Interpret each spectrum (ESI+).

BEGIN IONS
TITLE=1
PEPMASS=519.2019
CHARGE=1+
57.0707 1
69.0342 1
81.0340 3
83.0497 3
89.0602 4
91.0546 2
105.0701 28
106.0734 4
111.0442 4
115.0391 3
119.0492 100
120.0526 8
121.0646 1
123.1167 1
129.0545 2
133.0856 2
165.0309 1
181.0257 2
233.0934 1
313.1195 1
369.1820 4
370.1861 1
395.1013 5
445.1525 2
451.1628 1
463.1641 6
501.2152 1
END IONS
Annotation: Low-mass fragments fit 105.0701 C8H9+. Formula candidates: C29H28N4NaO4+ (97% of fragment height). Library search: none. Retention 4.5 min. Energy setting: 30.

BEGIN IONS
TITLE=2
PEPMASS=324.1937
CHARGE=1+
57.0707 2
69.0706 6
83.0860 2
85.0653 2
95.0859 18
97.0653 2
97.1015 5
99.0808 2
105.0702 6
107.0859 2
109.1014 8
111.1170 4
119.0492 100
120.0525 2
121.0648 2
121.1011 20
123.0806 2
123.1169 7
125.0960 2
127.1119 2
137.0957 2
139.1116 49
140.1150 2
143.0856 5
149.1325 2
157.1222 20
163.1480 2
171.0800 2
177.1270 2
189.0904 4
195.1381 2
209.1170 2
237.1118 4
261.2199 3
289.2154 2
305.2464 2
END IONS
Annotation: Low-mass fragments fit 121.1011 C9H13+, 109.1014 C8H13+, 105.0702 C8H9+, 97.1015 C7H13+, 95.0859 C7H11+, 69.0706 C5H9+. Formula candidates: C14H31NO5P+ (81% of fragment height); C15H31ClNO4+ (81% of fragment height). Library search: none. Retention 4.5 min. Energy setting: 30.

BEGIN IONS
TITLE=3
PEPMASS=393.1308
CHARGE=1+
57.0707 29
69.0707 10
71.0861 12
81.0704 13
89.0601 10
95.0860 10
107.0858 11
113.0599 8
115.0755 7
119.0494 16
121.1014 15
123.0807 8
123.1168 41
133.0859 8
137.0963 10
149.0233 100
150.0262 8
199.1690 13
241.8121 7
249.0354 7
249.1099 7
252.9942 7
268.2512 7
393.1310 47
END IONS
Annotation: Low-mass fragments fit 137.0963 C9H13O+, 133.0859 C6H13O3+, 123.0807 C8H11O+, 121.1014 C9H13+, 115.0755 C6H11O2+, 113.0599 C6H9O2+, 107.0858 C8H11+, 95.0860 C7H11+, 89.0601 C4H9O2+, 81.0704 C6H9+, 71.0861 C5H11+. Formula candidates: C16H26O9P+ (78% of fragment height); C17H26ClO8+ (78% of fragment height). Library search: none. Retention 4.6 min. Energy setting: 30.

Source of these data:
Organism or sample type: Cricetulus griseus
Mass spectrometer: Thermo Q Exactive Orbitrap
Sample metadata: material: Golgi membrane from CHO cells; extract: acidified chloroform/methanol (1:2); Golgi membrane sample; chromatography: Reversed phase; ACQUITY BEH C8 column (2.1 × 100 mm, 1.7 µm)
Title: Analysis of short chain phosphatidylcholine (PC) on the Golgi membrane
